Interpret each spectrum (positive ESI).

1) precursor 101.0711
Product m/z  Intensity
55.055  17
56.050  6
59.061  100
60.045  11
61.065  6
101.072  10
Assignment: Likely formula C4H8N2O ([M+H]+, ion C4H9N2O+). Retention 15.9 min.
Fragment ions: 101.072 = precursor; 60.045 = C2H6NO+ (C2H3N lost); 59.061 = C2H7N2+ (C2H2O lost); 56.050 = C3H6N+ (CH3NO lost)

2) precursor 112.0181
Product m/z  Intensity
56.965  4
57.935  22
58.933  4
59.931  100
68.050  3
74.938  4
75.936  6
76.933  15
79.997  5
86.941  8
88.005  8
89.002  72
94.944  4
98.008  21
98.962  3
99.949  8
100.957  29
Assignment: Reads as inorganic or metal-containing ion. Retention 16.0 min.

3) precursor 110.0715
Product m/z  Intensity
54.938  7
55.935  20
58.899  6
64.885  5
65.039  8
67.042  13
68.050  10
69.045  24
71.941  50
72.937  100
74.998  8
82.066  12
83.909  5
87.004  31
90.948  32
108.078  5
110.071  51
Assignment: Ion formula C5H8N3+; adduct and structure open. Possibly formed in the source. Some main peaks are unassigned, so the spectrum may be mixed. Retention 16.0 min.

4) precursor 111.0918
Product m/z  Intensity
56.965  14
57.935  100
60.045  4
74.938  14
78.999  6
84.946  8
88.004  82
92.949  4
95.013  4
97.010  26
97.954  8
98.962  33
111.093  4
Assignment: Best ion formula, uncertain: C6H11N2+. A better scan would help confirm this. Some main peaks are unassigned, so the spectrum may be mixed. Retention 16.1 min.

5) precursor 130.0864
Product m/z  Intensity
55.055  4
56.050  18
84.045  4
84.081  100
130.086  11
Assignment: [M+H]+ of C6H11NO2; best candidate, uncertain: Pipecolic acid, O=C(O)C1CCCCN1. Likely class: Carboxylic acids and derivatives. Retention 16.1 min.
Fragment ions: 130.086 = precursor; 84.081 = C5H10N+ (CH2O2 lost); 56.050 = C3H6N+ (C3H6O2 lost)
Ranked candidates for C6H11NO2 [M+H]+: Pipecolic acid, O=C(O)C1CCCCN1 0.67; other 0.33

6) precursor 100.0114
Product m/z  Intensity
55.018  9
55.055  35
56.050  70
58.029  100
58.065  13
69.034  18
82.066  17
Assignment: No formula scored well. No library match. Retention 16.2 min.

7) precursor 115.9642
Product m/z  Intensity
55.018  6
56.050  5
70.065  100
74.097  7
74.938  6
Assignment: No formula scored well. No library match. Retention 16.5 min.

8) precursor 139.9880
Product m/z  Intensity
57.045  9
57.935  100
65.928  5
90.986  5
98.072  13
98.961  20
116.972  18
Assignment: Reads as inorganic or metal-containing ion. Retention 16.5 min.

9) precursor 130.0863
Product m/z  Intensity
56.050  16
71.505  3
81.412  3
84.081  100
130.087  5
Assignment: Likely formula C6H11NO2 ([M+H]+, ion C6H12NO2+). Likely class: Carboxylic acids and derivatives. Retention 16.5 min.
Fragment ions: 130.087 = precursor; 84.081 = C5H10N+ (CH2O2 lost); 56.050 = C3H6N+ (C3H6O2 lost)
Ranked candidates for C6H11NO2 [M+H]+: Pipecolic acid, O=C(O)C1CCCCN1 0.34; other 0.66

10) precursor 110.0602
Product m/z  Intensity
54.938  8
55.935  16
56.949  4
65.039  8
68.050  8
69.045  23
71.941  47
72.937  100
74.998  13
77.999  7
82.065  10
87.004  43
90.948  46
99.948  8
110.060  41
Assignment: Best ion formula, uncertain: C6H8NO+. Some main peaks are unassigned, so the spectrum may be mixed. Retention 16.5 min.

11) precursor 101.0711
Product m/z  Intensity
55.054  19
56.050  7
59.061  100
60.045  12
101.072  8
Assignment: Likely formula C4H8N2O ([M+H]+, ion C4H9N2O+). Retention 16.6 min.
Fragment ions: 101.072 = precursor; 60.045 = C2H6NO+ (C2H3N lost); 59.061 = C2H7N2+ (C2H2O lost); 56.050 = C3H6N+ (CH3NO lost)

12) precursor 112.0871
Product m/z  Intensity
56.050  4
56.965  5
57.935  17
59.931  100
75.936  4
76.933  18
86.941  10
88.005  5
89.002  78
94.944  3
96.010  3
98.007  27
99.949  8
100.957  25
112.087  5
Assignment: Best ion formula, uncertain: C5H10N3+. Some main peaks are unassigned, so the spectrum may be mixed. Retention 16.7 min.

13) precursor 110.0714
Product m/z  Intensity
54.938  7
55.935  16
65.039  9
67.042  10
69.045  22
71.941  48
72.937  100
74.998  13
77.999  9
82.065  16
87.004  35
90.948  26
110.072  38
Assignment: Best ion formula, uncertain: C5H8N3+. Possibly formed in the source. Some main peaks are unassigned, so the spectrum may be mixed. Retention 16.8 min.

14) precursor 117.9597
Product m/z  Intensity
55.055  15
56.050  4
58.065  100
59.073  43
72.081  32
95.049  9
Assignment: No formula scored well. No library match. Retention 16.8 min.

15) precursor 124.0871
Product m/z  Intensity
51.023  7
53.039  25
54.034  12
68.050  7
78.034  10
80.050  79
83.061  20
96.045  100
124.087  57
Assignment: Likely formula C6H9N3 ([M+H]+, ion C6H10N3+). Retention 16.8 min.
Fragment ions: 124.087 = precursor; 83.061 = C4H7N2+ (C2H3N lost); 80.050 = C5H6N+ (CH4N2 lost); 78.034 = C5H4N+ (CH6N2 lost); 68.050 = C4H6N+ (C2H4N2 lost); 54.034 = C3H4N+ (C3H6N2 lost); 53.039 = C4H5+ (C2H5N3 lost); 51.023 = C4H3+ (C2H7N3 lost)
Ranked candidates for C6H9N3 [M+H]+: benzene-1,3,5-triamine, Nc1cc(N)cc(N)c1 0.12; 2,5-dimethylpyrimidin-4-amine, Cc1ncc(C)c(N)n1 0.05; 2-amino-4,6-dimethylpyrimidine, Cc1cc(C)nc(N)n1 0.04; other 0.79

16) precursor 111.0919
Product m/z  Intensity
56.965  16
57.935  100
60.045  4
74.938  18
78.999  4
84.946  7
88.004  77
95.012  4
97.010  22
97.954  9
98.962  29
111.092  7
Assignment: Best ion formula, uncertain: C6H11N2+. A better scan would help confirm this. Some main peaks are unassigned, so the spectrum may be mixed. Retention 16.9 min.

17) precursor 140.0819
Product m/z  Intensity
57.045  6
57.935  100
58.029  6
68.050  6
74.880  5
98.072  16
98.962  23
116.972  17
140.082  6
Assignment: Likely formula C6H9N3O ([M+H]+, ion C6H10N3O+). Some main peaks are unassigned, so the spectrum may be mixed. Retention 17.0 min.

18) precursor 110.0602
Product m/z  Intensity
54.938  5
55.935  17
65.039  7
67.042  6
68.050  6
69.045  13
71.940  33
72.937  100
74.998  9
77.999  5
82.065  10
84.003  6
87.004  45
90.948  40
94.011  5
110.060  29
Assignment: Best ion formula, uncertain: C6H8NO+. Some main peaks are unassigned, so the spectrum may be mixed. Retention 17.3 min.

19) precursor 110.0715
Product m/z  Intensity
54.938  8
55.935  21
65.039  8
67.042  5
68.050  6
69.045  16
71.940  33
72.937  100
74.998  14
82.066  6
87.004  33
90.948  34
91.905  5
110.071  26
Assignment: Ion formula C5H8N3+; adduct and structure open. Possibly formed in the source. Some main peaks are unassigned, so the spectrum may be mixed. Retention 17.3 min.

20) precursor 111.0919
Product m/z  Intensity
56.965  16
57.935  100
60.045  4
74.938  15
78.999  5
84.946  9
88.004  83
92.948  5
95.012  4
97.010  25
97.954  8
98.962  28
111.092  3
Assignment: Best ion formula, uncertain: C6H11N2+. Another ion of the same compound would help confirm this. Some main peaks are unassigned, so the spectrum may be mixed. Retention 17.3 min.

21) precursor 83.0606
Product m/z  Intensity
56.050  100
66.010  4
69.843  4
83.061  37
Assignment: Ion formula C4H7N2+; adduct and structure open. Possibly formed in the source. Retention 17.4 min.
Fragment ions: 83.061 = precursor; 56.050 = C3H6N+ (HCN lost)

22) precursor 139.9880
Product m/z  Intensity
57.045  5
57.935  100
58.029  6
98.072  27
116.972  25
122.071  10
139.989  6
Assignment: Reads as inorganic or metal-containing ion. Retention 17.4 min.

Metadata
Mass spectrometer: Orbitrap Fusion Lumos
Study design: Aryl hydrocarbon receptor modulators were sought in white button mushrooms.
Preparation in this study: Orbitrap Fusion Lumos LC-MS/MS of authentic standards for comparison with mushroom extract.
This injection: run type: standard; material: 6-methylisoquinoline
Title: Isolation and Identification of Aryl Hydrocarbon Receptor Modulators in White Button Mushrooms (Agaricus bisporus)
Tags: AHR receptor, White botton mushroom, mass spectrometry
Accession: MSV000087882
